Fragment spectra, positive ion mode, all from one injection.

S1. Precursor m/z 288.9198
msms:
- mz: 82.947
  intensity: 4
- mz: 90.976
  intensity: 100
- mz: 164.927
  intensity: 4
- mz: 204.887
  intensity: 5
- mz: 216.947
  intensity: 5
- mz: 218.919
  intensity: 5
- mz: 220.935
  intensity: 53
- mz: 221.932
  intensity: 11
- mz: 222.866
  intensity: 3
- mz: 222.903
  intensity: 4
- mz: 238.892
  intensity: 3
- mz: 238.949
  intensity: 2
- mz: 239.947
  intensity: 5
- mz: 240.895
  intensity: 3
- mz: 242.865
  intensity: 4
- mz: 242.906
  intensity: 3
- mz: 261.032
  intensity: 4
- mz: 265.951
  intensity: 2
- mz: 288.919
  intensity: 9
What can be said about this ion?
Likely inorganic or metal-containing ion. This scan alone may not settle the call. Estimated probability 0.68. Eluted at 0.2 min.

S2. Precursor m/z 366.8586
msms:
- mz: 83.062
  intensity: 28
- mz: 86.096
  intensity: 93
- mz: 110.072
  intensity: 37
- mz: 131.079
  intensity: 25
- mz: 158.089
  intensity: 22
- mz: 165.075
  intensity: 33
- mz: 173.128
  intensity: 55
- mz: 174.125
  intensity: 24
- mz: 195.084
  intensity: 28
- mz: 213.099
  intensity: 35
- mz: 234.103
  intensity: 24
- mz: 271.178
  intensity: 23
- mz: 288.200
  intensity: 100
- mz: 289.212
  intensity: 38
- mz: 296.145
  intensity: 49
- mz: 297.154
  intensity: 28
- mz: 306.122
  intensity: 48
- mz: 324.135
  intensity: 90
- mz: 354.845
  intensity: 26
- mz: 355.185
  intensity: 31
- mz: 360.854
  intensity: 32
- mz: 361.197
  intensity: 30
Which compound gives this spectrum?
Fragments with one fitting formula: 86.096 C5H12N+, 83.062 C4H7N2+. Eluted at 2.5 min.

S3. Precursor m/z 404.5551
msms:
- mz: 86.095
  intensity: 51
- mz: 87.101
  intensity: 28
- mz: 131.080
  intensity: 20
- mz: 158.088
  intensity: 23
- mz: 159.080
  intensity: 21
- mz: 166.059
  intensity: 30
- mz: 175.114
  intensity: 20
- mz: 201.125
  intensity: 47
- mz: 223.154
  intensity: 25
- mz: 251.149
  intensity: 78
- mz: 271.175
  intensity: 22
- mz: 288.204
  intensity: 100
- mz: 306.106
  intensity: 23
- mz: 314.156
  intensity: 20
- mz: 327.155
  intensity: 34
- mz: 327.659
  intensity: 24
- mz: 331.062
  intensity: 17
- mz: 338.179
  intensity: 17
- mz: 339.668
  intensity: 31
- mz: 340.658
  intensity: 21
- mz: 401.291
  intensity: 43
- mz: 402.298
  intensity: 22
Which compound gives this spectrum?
Fragments with one fitting formula: 131.080 C5H11N2O2+, 86.095 C5H12N+. Eluted at 2.6 min.

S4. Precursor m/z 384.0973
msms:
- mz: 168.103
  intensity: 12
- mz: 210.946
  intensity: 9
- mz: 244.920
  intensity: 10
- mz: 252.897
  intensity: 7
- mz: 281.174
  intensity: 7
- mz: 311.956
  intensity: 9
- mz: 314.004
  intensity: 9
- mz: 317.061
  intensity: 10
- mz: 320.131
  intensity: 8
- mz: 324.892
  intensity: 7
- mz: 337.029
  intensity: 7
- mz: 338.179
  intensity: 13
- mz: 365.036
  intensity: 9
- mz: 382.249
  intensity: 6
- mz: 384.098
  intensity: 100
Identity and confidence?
Ion formula probably C17H19N3NaO4S+. This ion alone may not settle the call. Eluted at 3.0 min.

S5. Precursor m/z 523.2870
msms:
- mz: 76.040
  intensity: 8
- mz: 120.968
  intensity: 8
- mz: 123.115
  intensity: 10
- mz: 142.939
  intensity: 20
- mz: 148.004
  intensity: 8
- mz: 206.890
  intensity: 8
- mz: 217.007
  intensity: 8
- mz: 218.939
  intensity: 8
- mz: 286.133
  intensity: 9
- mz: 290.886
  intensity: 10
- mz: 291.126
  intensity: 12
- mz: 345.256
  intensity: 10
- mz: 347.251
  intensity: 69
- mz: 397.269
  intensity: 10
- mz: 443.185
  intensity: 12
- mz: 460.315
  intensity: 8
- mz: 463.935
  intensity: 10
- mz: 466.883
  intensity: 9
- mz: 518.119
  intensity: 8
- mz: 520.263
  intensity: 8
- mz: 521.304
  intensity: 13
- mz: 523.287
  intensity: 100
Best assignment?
Ion formula probably C26H44NaO9+. This scan alone may not settle the call. Some main peaks are unassigned, so the spectrum may be mixed. Eluted at 3.5 min.

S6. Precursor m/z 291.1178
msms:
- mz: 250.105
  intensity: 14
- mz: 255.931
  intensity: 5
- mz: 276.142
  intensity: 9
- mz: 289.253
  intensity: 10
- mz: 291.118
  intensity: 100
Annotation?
Composition C14H20NaO5+; not identified further. This ion alone may not settle the call. Eluted at 3.8 min.

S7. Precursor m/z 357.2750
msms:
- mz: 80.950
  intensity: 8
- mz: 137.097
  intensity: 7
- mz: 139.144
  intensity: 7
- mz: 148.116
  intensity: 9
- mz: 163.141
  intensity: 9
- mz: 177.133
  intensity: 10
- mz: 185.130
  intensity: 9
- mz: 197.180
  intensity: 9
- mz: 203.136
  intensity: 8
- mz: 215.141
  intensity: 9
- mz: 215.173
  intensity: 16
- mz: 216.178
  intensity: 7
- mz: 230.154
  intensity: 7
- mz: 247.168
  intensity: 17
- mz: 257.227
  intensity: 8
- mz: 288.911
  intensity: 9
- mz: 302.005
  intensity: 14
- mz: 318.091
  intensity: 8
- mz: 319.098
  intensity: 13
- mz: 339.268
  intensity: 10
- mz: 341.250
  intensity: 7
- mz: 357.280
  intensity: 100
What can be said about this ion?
Composition C24H37O2+; not identified further. This scan alone may not settle the call. Eluted at 4.1 min.

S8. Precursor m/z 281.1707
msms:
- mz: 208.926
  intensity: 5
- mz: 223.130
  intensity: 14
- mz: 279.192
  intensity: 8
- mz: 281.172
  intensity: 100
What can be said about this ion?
Ion formula probably C14H26NaO4+. Estimated probability 0.51. Eluted at 4.3 min.
Peak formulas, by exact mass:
281.172 C14H26NaO4+ precursor
223.130 C11H20NaO3+ loss of C3H6O
Ranked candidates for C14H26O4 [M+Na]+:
Valproate pivoxil, CCCC(CCC)C(=O)OCOC(=O)C(C)(C)C 0.26
other 0.74

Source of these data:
Sample origin: Homo sapiens
Mass spectrometer: maXis
Preparation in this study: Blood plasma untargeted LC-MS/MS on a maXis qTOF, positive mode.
Material: blood plasma
Time: 360 min after dosing
Treatment: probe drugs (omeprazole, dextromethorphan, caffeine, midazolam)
Method: LC-MS/MS positive mode maXis
Clinical group: after antibiotics
Title: INN - Drug Metabolism Blood
